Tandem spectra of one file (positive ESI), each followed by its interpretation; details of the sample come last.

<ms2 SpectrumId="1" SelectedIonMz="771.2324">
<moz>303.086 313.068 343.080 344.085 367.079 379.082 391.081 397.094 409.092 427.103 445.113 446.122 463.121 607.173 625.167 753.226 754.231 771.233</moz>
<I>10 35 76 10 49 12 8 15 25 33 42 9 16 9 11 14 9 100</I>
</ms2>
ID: [M+H]+ of C34H42O20; a weak lead is 7-O-[alpha-rhamnosyl-(1->2)-glucosyl]isoscoparin, COc1cc(-c2cc(=O)c3c(O)c(C4OC(CO)C(O)C(O)C4O)c(OC4OC(CO)C(O)C(O)C4OC4OC(C)C(O)C(O)C4O)cc3o2)ccc1O or something close to it. Likely class: Flavonoids. (p = 0.52). Retention time: 2.2 min.
Peak formulas, by exact mass: 771.233: C34H43O20+ precursor; 753.226: C34H41O19+ (H2O lost); 607.173: C21H35O20+; 463.121: C22H23O11+; 445.113: C22H21O10+; 427.103: C22H19O9+; 409.092: C22H17O8+; 391.081: C22H15O7+; 379.082: C21H15O7+; 367.079: C20H15O7+; 343.080: C18H15O7+; 313.068: C17H13O6+; 303.086: C16H15O6+

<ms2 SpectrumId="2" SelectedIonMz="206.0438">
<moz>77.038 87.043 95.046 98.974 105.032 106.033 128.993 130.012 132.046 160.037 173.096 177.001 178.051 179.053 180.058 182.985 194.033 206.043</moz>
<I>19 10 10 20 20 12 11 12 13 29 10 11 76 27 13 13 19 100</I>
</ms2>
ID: Tentative composition C10H8NO4+. Retention time: 1.4 min.

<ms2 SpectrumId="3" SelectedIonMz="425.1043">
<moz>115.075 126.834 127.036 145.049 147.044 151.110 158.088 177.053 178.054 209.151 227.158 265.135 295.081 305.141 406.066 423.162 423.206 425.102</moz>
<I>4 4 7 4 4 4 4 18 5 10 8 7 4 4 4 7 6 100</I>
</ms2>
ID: Tentative composition C17H22NaO11+. Another ion of the same compound would help confirm this. Retention time: 1.5 min.

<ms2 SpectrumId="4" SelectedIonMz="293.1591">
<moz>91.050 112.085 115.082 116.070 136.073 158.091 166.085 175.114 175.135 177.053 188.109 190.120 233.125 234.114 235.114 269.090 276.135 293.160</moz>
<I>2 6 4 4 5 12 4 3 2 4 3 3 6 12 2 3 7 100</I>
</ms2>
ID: Likely formula C14H20N4O3 ([M+H]+, ion C14H21N4O3+). Likely class: Carboxylic acids and derivatives. (p = 0.79). Retention time: 1.5 min.
Peak formulas, by exact mass: 293.160: C14H21N4O3+ precursor; 276.135: C14H18N3O3+ (NH3 lost); 234.114: C13H16NO3+ (CH5N3 lost); 158.091: C6H12N3O2+; 116.070: C5H10NO2+; 91.050: C2H7N2O2+

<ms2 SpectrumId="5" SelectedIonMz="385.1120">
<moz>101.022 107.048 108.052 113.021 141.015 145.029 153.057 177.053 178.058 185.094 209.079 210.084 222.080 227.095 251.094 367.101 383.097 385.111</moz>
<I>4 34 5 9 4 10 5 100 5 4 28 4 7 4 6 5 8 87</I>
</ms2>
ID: Likely formula C17H20O10 ([M+H]+, ion C17H21O10+). (p = 0.86). Retention time: 1.5 min.
Chance of each structure for C17H20O10 [M+H]+: COC(=O)C=Cc1ccc(OC2OC(C(=O)O)C(O)C(O)C2O)c(OC)c1 (in silico) 0.16; none of these 0.84
Peak formulas, by exact mass: 385.111: C17H21O10+ precursor; 367.101: C17H19O9+ (H2O lost); 209.079: C11H13O4+; 177.053: C10H9O3+; 145.029: C9H5O2+; 107.048: C7H7O+

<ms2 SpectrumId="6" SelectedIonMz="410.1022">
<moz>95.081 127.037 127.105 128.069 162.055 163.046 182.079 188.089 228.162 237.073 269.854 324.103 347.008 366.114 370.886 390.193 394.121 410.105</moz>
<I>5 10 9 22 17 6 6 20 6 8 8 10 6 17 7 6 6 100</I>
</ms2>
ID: Tentative composition C16H21NNaO10+. Another ion of the same compound would help confirm this. (p = 0.56). Retention time: 2.1 min.
Peak formulas, by exact mass: 410.105: C16H21NNaO10+ precursor; 366.114: C15H21NNaO8+ (CO2 lost); 324.103: C13H19NNaO7+ (C3H2O3 lost); 237.073: C10H14NaO5+; 188.089: C6H15NNaO4+; 182.079: C7H13NNaO3+; 162.055: C9H8NO2+

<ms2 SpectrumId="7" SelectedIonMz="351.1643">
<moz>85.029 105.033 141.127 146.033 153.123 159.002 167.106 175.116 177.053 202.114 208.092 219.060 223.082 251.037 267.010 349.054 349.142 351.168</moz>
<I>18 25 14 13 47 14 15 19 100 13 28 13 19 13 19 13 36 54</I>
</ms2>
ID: Composition C16H23N4O5+; not identified further. This scan alone may not settle the call. Retention time: 1.6 min.

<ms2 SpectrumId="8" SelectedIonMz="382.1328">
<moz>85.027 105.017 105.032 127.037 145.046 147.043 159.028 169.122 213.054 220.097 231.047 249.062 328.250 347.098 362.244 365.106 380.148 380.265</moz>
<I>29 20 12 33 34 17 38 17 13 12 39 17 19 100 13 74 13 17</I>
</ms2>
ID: Tentative composition C14H24NO11+. Another ion of the same compound would help confirm this. (p = 0.66). Retention time: 1.3 min.
Peak formulas, by exact mass: 365.106: C14H21O11+ (NH3 lost); 347.098: C14H19O10+ (H2O + NH3 lost); 249.062: C9H13O8+; 220.097: C12H14NO3+; 169.122: C10H17O2+; 159.028: C6H7O5+; 147.043: C9H7O2+; 105.032: C7H5O+; 105.017: C3H5O4+; 85.027: C4H5O2+

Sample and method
Sample origin: Citrus sinensis
Acquired on: maXis 4G
Preparation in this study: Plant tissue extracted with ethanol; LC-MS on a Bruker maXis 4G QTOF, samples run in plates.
Strain: Temple
Genotype: rootstock: Cleopatra Mandarin
Hlb disease rating: 4
Material: Roots
Dataset: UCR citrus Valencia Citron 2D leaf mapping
